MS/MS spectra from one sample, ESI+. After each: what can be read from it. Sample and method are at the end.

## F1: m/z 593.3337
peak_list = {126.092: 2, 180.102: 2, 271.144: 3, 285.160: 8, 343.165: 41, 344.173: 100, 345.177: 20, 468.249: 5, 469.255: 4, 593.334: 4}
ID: Ion C33H45N4O6+, likely [M+H]+ of C33H44N4O6; structure open. Class: Tetrapyrroles and derivatives. Confidence 0.74. RT 3.4 min.
Peak assignments: 593.334 = precursor; 468.249 = C26H34N3O5+; 344.173 = C19H24N2O4+•; 343.165 = C19H23N2O4+; 285.160 = C17H21N2O2+
Possible structures for C33H44N4O6 [M+H]+ (probability): CCC1=C(C)C(Cc2[nH]c(C=C3N=C(CC4NC(=O)C(C)C4CC)C(C)=C3CCC(=O)O)c(CCC(=O)O)c2C)NC1=O (in silico) (16%); something else (84%)

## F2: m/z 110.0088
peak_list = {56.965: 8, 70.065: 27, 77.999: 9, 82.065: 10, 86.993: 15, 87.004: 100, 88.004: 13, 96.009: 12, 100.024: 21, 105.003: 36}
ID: Likely magnesium adduct ion: MgC3H4NO2+. Confidence 0.94. RT 3.3 min.

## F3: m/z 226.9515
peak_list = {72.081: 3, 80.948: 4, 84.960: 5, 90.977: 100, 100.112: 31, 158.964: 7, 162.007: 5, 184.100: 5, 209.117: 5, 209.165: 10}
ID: Likely inorganic or metal-containing ion. Confidence 0.80. RT 3.3 min.

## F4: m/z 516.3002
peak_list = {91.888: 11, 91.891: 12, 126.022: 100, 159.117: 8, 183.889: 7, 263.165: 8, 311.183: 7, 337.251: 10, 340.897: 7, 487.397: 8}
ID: Ion formula probably C26H46NO7S+. Class: Steroids and steroid derivatives. Confidence 0.83. RT 3.4 min.
Peak assignments: 263.165 = C16H23O3+; 159.117 = C12H15+; 126.022 = C2H8NO3S+
Possible structures for C26H45NO7S [M+H]+ (probability): taurohyocholic acid, CC(CCC(=O)NCCS(=O)(=O)O)C1CCC2C3C(O)C(O)C4CC(O)CCC4(C)C3CCC12C (13%); CC(CCC(=O)NCCS(=O)(=O)O)C1CCC2C3CC(O)C4CC(O)CCC4(C)C3CC(O)C12C (9%); CC(CCC(=O)NCCS(=O)(=O)O)C1CCC2C3(O)CCC4CC(O)CCC4(C)C3CC(O)C12C (6%); something else (72%)

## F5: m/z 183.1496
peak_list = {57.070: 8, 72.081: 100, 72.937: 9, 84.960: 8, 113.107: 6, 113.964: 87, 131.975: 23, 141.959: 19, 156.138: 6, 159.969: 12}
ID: Ion C10H19N2O+, likely [M+H]+ of C10H18N2O; structure open. Much of the strong signal is not assigned to this ion. RT 3.3 min.

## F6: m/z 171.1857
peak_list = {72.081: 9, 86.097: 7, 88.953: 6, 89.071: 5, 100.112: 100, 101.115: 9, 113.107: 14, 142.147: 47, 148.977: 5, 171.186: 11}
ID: Ion C10H23N2+, likely [M+H]+ of C10H22N2; structure open. Confidence 0.89. RT 3.4 min.
Peak assignments: 171.186 = precursor; 113.107 = C6H13N2+ loss of C4H10; 100.112 = C6H14N+ loss of C4H9N; 86.097 = C5H12N+ loss of C5H11N; 72.081 = C4H10N+ loss of C6H13N
Possible structures for C10H22N2 [M+H]+ (probability): N,N,N',N'-tetraethylethene-1,2-diamine, CCN(C=CN(CC)CC)CC (17%); something else (83%)

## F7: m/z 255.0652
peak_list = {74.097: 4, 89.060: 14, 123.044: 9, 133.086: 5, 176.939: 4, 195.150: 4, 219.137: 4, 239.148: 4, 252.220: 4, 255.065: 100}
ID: Composition C15H11O4+; not identified further. This scan alone may not settle the call. RT 3.3 min.

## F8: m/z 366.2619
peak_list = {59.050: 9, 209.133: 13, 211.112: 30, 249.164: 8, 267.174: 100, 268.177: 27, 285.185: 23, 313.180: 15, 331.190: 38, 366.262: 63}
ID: Composition C19H37NNaO4+; not identified further. Another ion of the same compound would help confirm this. RT 3.4 min.

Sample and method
Source: Mus musculus
Mass spectrometer: Q Exactive
Study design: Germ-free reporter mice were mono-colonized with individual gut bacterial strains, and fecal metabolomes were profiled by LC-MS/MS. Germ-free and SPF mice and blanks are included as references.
Material: feces
Dataset: Mono-Colonized GF Reporter Mice
Tags: Germ-free, Mouse
